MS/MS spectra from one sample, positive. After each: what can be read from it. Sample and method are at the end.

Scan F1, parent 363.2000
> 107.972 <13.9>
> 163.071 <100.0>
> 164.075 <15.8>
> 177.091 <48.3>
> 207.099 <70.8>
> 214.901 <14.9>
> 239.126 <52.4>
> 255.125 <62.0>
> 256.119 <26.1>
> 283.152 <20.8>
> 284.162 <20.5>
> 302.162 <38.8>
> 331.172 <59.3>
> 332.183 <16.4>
Precursor loses CH4O to 331.172. Ion C13H27N6O6+, likely [M+H]+ of C13H26N6O6; structure open. A better scan would help confirm this. Confidence 0.90. Eluted at 182 s.
Structure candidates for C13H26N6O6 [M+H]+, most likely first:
COCN(CO)c1nc(N(CO)COC)nc(N(COC)COC)n1 0.42
COCN(COC)c1nc(N(CO)CO)nc(N(COC)COC)n1 0.08
COCN(CO)c1nc(N(COC)COC)nc(N(CO)C(C)O)n1 0.03
none of these 0.47

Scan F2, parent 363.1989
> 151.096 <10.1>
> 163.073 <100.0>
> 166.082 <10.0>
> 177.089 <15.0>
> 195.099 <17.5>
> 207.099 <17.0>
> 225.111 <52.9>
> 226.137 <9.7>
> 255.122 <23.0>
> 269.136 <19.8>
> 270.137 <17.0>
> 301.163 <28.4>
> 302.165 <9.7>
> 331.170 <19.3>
Ion C13H27N6O6+, likely [M+H]+ of C13H26N6O6; structure open. Confidence 0.75. Eluted at 188 s.
Structure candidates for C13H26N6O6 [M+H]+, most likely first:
COCN(CO)c1nc(N(CO)COC)nc(N(COC)COC)n1 0.51
COCN(COC)c1nc(N(CO)CO)nc(N(COC)COC)n1 0.08
none of these 0.41

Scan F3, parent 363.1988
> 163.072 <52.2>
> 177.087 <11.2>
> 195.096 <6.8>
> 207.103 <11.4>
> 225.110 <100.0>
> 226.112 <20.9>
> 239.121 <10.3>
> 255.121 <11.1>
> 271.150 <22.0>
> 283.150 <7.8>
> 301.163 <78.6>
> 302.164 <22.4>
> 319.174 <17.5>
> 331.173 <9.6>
Ion C13H27N6O6+, likely [M+H]+ of C13H26N6O6; structure open. Confidence 0.78. Eluted at 191 s.
Structure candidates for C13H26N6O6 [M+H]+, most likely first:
COCN(CO)c1nc(N(CO)COC)nc(N(COC)COC)n1 0.51
COCN(COC)c1nc(N(CO)CO)nc(N(COC)COC)n1 0.08
none of these 0.41

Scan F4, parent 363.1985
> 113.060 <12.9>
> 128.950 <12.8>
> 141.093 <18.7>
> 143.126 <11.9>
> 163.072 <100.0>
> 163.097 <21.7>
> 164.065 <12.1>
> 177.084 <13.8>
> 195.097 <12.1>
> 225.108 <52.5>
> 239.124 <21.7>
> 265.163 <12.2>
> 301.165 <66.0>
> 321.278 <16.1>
Tentatively COCN(COC)c1nc(N(CO)CO)nc(N(COC)COC)n1 or a related isomer (C13H26N6O6, [M+H]+). A better scan would help confirm this. Confidence 0.51. Eluted at 192 s.
Structure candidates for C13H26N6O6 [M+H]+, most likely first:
COCN(CO)c1nc(N(CO)COC)nc(N(COC)COC)n1 0.27
COCN(COC)c1nc(N(CO)CO)nc(N(COC)COC)n1 0.15
COCN(CO)c1nc(N(COC)COC)nc(N(CO)C(C)O)n1 0.05
COCN(COC)c1nc(N(COC)COC)nc(N(OC)OC)n1 0.03
none of these 0.50

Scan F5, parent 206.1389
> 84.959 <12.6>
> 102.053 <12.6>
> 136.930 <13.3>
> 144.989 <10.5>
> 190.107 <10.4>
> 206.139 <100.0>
The ion is C9H20NO4+. A better scan would help confirm this. Eluted at 193 s.

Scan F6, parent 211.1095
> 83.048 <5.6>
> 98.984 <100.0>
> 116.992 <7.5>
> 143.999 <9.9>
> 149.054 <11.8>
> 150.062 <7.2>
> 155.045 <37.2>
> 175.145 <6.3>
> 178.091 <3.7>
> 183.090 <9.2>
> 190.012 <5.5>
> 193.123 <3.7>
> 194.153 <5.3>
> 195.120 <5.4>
Precursor loses C4H8 to 155.045. [M+H]+ of C8H19O4P; best candidate, uncertain: Di-n-butyl phosphate, CCCCOP(=O)(O)OCCCC. Likely class: Organic phosphoric acids and derivatives. Confidence 0.54. Eluted at 195 s.
Structure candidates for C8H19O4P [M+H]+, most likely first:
Di-n-butyl phosphate, CCCCOP(=O)(O)OCCCC 0.54
none of these 0.46

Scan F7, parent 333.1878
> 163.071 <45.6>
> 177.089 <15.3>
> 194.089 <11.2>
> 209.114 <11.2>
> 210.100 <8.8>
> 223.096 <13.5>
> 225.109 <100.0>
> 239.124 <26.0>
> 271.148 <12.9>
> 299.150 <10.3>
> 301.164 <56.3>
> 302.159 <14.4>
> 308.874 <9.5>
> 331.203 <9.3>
The ion is C12H25N6O5+. A better scan would help confirm this. Eluted at 195 s.

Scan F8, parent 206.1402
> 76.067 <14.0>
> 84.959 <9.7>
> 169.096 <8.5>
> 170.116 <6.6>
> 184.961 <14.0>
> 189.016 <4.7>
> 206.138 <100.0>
The ion is C9H20NO4+. A better scan would help confirm this. Eluted at 196 s.

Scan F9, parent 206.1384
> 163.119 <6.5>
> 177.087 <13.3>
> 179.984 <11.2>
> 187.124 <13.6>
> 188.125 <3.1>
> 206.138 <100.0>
The ion is C9H20NO4+. A better scan would help confirm this. Eluted at 197 s.

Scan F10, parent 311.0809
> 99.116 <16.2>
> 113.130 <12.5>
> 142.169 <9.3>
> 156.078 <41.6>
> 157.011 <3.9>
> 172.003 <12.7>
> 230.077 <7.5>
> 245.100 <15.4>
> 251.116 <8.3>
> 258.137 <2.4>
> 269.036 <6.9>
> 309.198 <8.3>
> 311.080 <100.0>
Tentatively Sulfadimethoxine, COc1cc(NS(=O)(=O)c2ccc(N)cc2)nc(OC)n1 or a related isomer (C12H14N4O4S, [M+H]+). Eluted at 197 s.

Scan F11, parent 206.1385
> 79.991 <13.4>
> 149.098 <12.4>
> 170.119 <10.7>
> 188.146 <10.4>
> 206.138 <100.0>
The ion is C9H20NO4+. A better scan would help confirm this. Eluted at 198 s.

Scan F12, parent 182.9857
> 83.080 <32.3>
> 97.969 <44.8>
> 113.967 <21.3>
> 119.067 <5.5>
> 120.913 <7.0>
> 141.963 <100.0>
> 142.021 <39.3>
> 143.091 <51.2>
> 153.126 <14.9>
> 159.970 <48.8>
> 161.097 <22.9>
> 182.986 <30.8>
Reads as inorganic or metal-containing ion. A better scan would help confirm this. Confidence 0.76. Eluted at 198 s.

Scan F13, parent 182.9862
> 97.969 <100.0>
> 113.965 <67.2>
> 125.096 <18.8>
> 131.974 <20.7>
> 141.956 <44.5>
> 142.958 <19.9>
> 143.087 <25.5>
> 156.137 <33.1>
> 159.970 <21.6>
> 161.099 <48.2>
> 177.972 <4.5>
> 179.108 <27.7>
Reads as inorganic or metal-containing ion. A better scan would help confirm this. Confidence 0.57. Eluted at 201 s.

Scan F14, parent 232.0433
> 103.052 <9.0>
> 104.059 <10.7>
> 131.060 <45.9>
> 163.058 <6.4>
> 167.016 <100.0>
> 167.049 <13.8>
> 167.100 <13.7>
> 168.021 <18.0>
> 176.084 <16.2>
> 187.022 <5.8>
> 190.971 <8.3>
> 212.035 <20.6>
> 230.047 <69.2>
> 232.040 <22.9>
Tentative composition C9H11FNO3S+. A better scan would help confirm this. Much of the strong signal is not assigned to this ion. Eluted at 206 s.

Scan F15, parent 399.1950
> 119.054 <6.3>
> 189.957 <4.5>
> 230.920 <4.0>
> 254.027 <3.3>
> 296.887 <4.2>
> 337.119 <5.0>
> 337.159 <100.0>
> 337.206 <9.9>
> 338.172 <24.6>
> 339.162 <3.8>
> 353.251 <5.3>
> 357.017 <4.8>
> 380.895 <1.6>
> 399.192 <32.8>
Likely COCN(CO)c1nc(N(COC)COC)nc(N(COC)COC)n1 (C14H28N6O6, [M+Na]+). This ion alone may not settle the call. Confidence 0.72. Eluted at 206 s.

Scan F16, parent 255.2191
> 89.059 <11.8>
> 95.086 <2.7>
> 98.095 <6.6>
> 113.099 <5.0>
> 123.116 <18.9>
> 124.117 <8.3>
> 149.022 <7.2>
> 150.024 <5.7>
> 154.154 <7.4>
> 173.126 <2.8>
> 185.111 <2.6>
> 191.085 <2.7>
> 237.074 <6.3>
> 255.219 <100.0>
Formula: undetermined. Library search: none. Eluted at 208 s.

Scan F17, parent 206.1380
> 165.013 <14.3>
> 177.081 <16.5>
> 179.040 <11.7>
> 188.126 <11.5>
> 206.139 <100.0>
Precursor loses H2O to 188.126. The ion is C9H20NO4+. A better scan would help confirm this. Eluted at 209 s.

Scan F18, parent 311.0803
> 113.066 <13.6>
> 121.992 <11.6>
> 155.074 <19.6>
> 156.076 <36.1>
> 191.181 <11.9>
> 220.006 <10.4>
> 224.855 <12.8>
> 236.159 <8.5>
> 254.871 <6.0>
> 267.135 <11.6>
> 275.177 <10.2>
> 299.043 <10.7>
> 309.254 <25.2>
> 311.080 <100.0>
Tentatively Sulfadimethoxine, COc1cc(NS(=O)(=O)c2ccc(N)cc2)nc(OC)n1 or a related isomer (C12H14N4O4S, [M+H]+). Eluted at 209 s.

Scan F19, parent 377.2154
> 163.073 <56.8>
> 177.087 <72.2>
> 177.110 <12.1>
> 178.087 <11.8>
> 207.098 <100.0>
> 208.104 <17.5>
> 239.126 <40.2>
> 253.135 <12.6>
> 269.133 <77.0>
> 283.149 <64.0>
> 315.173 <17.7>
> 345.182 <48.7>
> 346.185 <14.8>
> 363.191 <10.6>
Likely COCN(CO)c1nc(N(COC)COC)nc(N(COC)COC)n1 (C14H28N6O6, [M+H]+). Likely class: Organonitrogen compounds. Confidence 0.77. Eluted at 210 s.
Structure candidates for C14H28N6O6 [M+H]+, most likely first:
COCN(CO)c1nc(N(COC)COC)nc(N(COC)COC)n1 0.77
COCN(COC)c1nc(N(COC)COC)nc(N(COC)OC)n1 0.05
none of these 0.18

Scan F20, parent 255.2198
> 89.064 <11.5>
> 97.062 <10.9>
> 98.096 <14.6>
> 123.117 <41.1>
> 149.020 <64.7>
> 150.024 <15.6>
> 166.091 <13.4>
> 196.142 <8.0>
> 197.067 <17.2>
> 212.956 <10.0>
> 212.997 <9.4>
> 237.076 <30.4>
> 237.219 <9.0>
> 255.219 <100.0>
Small ions: 98.096 C6H12N+. Formula: undetermined. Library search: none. Eluted at 210 s.

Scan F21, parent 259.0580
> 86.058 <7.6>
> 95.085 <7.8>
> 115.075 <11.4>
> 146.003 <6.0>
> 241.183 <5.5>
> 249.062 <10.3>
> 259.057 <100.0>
Tentative composition C12H12NaO5+. This ion alone may not settle the call. Eluted at 211 s.

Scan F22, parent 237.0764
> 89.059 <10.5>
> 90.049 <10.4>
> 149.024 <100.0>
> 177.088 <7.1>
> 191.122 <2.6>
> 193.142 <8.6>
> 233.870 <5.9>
Tentative composition C12H13O5+. Confidence 0.79. Eluted at 211 s.

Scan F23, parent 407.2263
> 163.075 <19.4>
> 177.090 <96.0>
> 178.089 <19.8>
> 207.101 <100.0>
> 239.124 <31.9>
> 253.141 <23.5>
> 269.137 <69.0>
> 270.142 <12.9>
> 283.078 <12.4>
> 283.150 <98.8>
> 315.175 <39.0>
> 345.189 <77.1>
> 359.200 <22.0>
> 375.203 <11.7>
Tentative composition C15H31N6O7+. Confidence 0.63. Eluted at 216 s.
Structure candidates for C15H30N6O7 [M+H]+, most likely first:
COCOCN(COC)c1nc(N(CO)COC)nc(N(COC)COC)n1 0.26
none of these 0.74

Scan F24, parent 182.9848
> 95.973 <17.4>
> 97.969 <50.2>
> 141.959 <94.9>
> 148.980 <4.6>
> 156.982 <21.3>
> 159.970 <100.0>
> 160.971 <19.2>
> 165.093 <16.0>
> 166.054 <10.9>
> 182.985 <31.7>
Reads as inorganic or metal-containing ion. Confidence 0.80. Eluted at 217 s.

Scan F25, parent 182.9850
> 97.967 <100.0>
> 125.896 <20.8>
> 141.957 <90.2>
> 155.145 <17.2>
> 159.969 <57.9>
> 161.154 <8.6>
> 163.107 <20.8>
Reads as inorganic or metal-containing ion. A better scan would help confirm this. Confidence 0.76. Eluted at 219 s.

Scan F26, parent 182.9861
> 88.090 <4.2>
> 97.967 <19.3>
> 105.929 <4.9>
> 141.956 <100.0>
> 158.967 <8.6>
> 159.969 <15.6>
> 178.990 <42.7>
Reads as iron adduct ion (FeC5H7N2O2+). Confidence 0.70. Eluted at 221 s.

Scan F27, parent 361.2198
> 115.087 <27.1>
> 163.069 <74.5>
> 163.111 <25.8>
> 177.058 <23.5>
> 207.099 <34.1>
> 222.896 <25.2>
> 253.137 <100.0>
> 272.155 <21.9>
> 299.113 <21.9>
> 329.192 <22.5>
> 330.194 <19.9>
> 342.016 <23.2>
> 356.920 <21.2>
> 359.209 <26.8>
Precursor loses CH4O to 329.192. Ion C14H29N6O5+, likely [M+H]+ of C14H28N6O5; structure open. A better scan would help confirm this. Confidence 0.76. Eluted at 222 s.
Structure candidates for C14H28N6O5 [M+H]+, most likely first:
CCN(COC)c1nc(N(CO)COC)nc(N(COC)COC)n1 0.07
COCN(COC)c1nc(N(C)CCO)nc(N(COC)COC)n1 0.03
COCN(C)c1nc(N(CCO)COC)nc(N(COC)COC)n1 0.03
COCN(C)c1nc(N(CCO)COC)nc(N(CCO)COC)n1 0.03
none of these 0.84

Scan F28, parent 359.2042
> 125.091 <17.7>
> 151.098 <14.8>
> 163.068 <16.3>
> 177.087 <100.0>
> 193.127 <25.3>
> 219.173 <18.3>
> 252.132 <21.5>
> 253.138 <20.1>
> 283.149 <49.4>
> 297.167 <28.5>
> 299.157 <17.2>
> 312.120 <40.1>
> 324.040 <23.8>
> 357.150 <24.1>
Tentative composition C14H27N6O5+. A better scan would help confirm this. Confidence 0.84. Eluted at 224 s.
Structure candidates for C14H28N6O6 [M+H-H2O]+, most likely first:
COCN(CO)c1nc(N(COC)COC)nc(N(COC)COC)n1 0.30
none of these 0.70

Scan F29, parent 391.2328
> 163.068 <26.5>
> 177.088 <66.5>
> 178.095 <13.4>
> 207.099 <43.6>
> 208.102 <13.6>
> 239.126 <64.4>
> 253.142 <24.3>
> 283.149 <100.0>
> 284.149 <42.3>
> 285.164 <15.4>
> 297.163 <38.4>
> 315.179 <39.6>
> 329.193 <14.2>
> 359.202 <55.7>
Tentative composition C15H31N6O6+. Likely class: Organonitrogen compounds. Confidence 0.54. Eluted at 225 s.
Structure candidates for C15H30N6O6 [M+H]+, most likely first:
Hexa(methoxymethyl)melamine, COCN(COC)c1nc(N(COC)COC)nc(N(COC)COC)n1 0.43
none of these 0.57

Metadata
Organism or sample type: Homo sapiens
Acquired on: maXis
Sample: method: C18 reverse phase, ESI positive, maXis; dentition stage: Mixed; clinical group: healthy, caries free; extract: methanol-water (4:1); material: saliva
Study: Children Saliva
Repository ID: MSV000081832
